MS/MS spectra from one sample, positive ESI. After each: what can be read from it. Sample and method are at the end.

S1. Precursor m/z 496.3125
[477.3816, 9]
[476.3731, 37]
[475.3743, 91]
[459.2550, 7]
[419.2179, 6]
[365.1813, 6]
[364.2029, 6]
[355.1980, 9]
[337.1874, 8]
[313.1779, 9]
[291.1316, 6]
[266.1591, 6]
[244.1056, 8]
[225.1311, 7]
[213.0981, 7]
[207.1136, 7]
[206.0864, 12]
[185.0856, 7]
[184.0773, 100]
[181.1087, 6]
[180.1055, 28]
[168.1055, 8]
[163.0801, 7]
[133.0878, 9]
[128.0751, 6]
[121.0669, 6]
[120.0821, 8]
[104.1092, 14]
Best ion formula, uncertain: C27H46NO5S+. A better scan would help confirm this. Much of the strong signal is not assigned to this ion. Retention 309 s.

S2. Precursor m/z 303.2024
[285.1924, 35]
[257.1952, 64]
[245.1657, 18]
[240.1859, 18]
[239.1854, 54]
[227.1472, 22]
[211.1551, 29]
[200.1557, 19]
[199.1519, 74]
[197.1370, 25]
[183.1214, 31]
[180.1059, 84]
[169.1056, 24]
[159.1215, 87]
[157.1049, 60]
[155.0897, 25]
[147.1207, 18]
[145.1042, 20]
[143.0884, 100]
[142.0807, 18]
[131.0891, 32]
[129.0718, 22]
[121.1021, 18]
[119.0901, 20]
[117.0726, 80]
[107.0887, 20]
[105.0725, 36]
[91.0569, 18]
Precursor loses H2O to 285.1924, CH2O2 to 257.1952, CH2O2 + H2O to 239.1854. Retention 330 s.

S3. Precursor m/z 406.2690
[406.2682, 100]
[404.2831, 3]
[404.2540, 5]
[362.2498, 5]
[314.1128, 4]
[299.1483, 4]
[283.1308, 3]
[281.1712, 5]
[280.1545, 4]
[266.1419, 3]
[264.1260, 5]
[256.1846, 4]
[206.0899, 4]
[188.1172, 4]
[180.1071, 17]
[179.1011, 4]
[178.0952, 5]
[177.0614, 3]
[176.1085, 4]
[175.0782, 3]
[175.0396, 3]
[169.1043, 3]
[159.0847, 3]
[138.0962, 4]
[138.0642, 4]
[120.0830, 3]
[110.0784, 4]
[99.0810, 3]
Fragments with one fitting formula: 99.0810 C6H11O+. Retention 314 s.

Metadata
The study covers: Homo sapiens, Rattus norvegicus
Acquired on: maXis
Preparation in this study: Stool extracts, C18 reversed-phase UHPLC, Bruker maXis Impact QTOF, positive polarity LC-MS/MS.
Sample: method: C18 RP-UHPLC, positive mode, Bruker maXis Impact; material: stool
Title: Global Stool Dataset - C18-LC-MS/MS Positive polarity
